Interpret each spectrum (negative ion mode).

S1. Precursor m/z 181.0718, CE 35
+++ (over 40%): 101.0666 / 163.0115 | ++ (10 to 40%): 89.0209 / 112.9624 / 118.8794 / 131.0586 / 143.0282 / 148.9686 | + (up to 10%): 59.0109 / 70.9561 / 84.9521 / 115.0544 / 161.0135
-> C6H13O6-; most likely C6H14O6 as [M-H]-. No structure assigned. Some main peaks are unassigned, so the spectrum may be mixed. The spectrum may be mixed. Retention time: 22.6 min.

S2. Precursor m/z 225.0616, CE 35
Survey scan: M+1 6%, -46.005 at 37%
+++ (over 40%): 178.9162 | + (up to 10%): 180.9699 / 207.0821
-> Ion formula probably C7H13O8-. Some main peaks are unassigned, so the spectrum may be mixed. Retention time: 22.5 min.

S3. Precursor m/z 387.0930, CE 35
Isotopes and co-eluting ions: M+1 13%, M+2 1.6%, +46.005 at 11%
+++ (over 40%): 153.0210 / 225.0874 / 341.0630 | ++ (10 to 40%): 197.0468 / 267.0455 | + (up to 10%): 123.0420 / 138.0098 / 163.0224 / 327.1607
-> Ion formula probably C16H19O11-. This scan alone may not settle the call. Some main peaks are unassigned, so the spectrum may be mixed. Retention time: 23.2 min.

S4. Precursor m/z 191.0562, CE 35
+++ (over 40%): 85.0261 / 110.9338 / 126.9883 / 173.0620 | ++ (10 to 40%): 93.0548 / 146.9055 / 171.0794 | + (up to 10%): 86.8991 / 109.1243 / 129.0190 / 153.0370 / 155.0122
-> Ion formula probably C7H11O6-. This scan alone may not settle the call. Some main peaks are unassigned, so the spectrum may be mixed. The spectrum may be mixed. Retention time: 22.9 min.

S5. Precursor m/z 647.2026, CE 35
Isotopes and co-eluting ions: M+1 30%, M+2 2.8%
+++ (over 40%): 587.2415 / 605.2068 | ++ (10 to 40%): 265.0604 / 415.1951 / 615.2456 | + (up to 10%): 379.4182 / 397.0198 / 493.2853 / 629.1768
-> Ion formula probably C24H39O20-. This scan alone may not settle the call. Some main peaks are unassigned, so the spectrum may be mixed. Retention time: 22.5 min.

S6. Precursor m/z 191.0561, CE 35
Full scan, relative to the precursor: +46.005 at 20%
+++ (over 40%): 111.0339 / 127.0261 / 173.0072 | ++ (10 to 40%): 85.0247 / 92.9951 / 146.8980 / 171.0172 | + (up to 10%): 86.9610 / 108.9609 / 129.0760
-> Ion formula probably C7H11O6-. This scan alone may not settle the call. Some main peaks are unassigned, so the spectrum may be mixed. Retention time: 23.3 min.

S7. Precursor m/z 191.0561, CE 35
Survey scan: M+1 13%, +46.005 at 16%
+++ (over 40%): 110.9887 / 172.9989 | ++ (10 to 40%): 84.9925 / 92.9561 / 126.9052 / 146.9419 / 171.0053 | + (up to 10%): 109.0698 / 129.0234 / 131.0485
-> Ion formula probably C7H11O6-. Some main peaks are unassigned, so the spectrum may be mixed. Retention time: 22.9 min.

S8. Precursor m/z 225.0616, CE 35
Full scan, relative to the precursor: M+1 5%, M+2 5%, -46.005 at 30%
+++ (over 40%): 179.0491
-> Ion formula probably C7H13O8-. Some main peaks are unassigned, so the spectrum may be mixed. Retention time: 23.0 min.

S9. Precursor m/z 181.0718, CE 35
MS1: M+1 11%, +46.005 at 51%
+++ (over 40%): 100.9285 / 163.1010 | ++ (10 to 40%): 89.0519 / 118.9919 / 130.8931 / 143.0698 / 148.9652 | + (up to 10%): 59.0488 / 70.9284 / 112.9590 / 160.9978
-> Ion formula probably C6H13O6-. This scan alone may not settle the call. Some main peaks are unassigned, so the spectrum may be mixed. Retention time: 23.1 min.

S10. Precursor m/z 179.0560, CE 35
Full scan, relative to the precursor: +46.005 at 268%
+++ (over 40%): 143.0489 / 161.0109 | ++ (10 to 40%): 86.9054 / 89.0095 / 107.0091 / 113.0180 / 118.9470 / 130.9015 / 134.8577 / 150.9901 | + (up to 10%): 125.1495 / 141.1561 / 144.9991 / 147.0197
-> Ion formula probably C6H11O6-. Some main peaks are unassigned, so the spectrum may be mixed. Retention time: 22.5 min.

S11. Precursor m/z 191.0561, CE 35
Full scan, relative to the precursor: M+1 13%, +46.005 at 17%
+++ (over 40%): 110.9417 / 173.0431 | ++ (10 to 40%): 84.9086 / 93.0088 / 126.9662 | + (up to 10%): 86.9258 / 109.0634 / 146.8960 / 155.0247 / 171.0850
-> C7H11O6-; most likely C7H12O6 as [M-H]-. No structure assigned. Some main peaks are unassigned, so the spectrum may be mixed. Retention time: 22.3 min.

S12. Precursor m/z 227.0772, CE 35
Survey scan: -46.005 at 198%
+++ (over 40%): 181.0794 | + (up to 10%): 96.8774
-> Ion formula probably C7H15O8-. This scan alone may not settle the call. Some main peaks are unassigned, so the spectrum may be mixed. Retention time: 22.4 min.

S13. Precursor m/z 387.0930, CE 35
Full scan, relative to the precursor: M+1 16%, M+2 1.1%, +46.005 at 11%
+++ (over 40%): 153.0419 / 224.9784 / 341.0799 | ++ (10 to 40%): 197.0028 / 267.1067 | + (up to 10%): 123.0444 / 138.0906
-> Ion formula probably C16H19O11-. This scan alone may not settle the call. Some main peaks are unassigned, so the spectrum may be mixed. Retention time: 23.1 min.

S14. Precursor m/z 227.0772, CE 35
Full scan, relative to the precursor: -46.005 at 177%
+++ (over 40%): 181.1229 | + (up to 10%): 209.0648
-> Ion formula probably C7H15O8-. Another ion of the same compound would help confirm this. Some main peaks are unassigned, so the spectrum may be mixed. Retention time: 22.9 min.

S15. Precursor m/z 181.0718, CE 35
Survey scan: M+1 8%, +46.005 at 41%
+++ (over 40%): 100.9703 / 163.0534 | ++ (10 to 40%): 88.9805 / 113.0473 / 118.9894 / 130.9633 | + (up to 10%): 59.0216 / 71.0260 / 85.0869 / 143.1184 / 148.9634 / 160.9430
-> Ion formula probably C6H13O6-. This scan alone may not settle the call. Some main peaks are unassigned, so the spectrum may be mixed. Retention time: 22.6 min.

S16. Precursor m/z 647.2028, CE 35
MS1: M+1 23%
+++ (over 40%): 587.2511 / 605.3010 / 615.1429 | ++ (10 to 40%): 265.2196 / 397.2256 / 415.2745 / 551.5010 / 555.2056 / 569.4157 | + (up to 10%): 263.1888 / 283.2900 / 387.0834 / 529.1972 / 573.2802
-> Ion formula probably C24H39O20-. This scan alone may not settle the call. Some main peaks are unassigned, so the spectrum may be mixed. Retention time: 22.4 min.

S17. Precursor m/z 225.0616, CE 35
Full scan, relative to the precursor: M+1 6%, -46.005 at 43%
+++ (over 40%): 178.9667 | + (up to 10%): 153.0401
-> Ion formula probably C7H13O8-. This scan alone may not settle the call. Some main peaks are unassigned, so the spectrum may be mixed. Retention time: 22.6 min.

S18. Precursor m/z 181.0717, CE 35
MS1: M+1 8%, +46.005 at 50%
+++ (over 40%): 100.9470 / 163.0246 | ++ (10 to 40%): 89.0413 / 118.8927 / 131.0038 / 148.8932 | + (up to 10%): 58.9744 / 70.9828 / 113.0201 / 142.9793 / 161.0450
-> Ion formula probably C6H13O6-. Some main peaks are unassigned, so the spectrum may be mixed. Retention time: 22.2 min.

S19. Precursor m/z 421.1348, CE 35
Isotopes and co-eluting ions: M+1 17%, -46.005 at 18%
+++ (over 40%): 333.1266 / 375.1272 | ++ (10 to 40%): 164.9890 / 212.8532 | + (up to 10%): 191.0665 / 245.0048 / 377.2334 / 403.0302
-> Ion formula probably C17H25O12-. This scan alone may not settle the call. Some main peaks are unassigned, so the spectrum may be mixed. Retention time: 23.3 min.

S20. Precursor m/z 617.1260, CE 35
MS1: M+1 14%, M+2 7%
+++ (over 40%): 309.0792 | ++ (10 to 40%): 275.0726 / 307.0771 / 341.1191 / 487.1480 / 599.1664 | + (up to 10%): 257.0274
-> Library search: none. Ranked ion formulas (unconfirmed): C27H25N2O15- 0.09. Retention time: 22.8 min.

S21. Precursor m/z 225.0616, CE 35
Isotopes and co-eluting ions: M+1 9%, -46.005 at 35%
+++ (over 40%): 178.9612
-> Ion formula probably C7H13O8-. This scan alone may not settle the call. Some main peaks are unassigned, so the spectrum may be mixed. Retention time: 23.4 min.

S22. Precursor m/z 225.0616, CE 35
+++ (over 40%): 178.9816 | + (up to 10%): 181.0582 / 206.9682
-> Ion formula probably C7H13O8-. This scan alone may not settle the call. Some main peaks are unassigned, so the spectrum may be mixed. The spectrum may be mixed. Retention time: 22.1 min.

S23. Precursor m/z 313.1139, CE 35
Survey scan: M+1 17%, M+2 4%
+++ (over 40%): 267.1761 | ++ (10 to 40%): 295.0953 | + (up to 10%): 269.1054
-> Ion formula probably C11H21O10-. Another ion of the same compound would help confirm this. Some main peaks are unassigned, so the spectrum may be mixed. Retention time: 23.3 min.

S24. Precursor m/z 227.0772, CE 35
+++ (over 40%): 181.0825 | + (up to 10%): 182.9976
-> Ion formula probably C7H15O8-. Another ion of the same compound would help confirm this. Some main peaks are unassigned, so the spectrum may be mixed. The spectrum may be mixed. Retention time: 22.5 min.

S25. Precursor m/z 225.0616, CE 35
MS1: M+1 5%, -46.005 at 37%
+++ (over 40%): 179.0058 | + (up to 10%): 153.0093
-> Ion formula probably C7H13O8-. Some main peaks are unassigned, so the spectrum may be mixed. Retention time: 22.9 min.

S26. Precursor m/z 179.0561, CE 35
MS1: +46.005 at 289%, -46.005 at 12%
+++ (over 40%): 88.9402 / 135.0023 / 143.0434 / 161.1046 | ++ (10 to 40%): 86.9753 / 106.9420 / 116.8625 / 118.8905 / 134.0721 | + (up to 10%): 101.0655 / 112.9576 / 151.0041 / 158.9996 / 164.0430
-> Ion formula probably C6H11O6-. Some main peaks are unassigned, so the spectrum may be mixed. Retention time: 22.5 min.

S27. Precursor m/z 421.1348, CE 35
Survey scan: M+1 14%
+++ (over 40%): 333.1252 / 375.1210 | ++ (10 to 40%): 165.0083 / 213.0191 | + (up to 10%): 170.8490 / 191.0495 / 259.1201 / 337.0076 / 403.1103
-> Ion formula probably C17H25O12-. This scan alone may not settle the call. Some main peaks are unassigned, so the spectrum may be mixed. Retention time: 23.4 min.

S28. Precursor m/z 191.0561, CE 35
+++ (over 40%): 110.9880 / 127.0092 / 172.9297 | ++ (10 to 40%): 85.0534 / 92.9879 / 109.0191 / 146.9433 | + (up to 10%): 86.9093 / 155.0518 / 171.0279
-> Ion formula probably C7H11O6-. Some main peaks are unassigned, so the spectrum may be mixed. The spectrum may be mixed. Retention time: 22.4 min.

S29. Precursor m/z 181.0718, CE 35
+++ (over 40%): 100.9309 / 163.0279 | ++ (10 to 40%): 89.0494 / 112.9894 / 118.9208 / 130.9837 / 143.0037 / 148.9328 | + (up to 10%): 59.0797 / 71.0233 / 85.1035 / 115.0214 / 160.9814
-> Ion formula probably C6H13O6-. Some main peaks are unassigned, so the spectrum may be mixed. The spectrum may be mixed. Retention time: 23.0 min.

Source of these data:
Listed for the study as a whole: Petroselinum crispum, blank sample
Mass spectrometer: LTQ-FT (Thermo Fisher Scientific)
Sample: treatment: greenhouse grown, 15N labeled; cultivar: Paramount; tissue: shoot; organism: Petroselinum crispum
Data set: LC-MS analysis of parsley
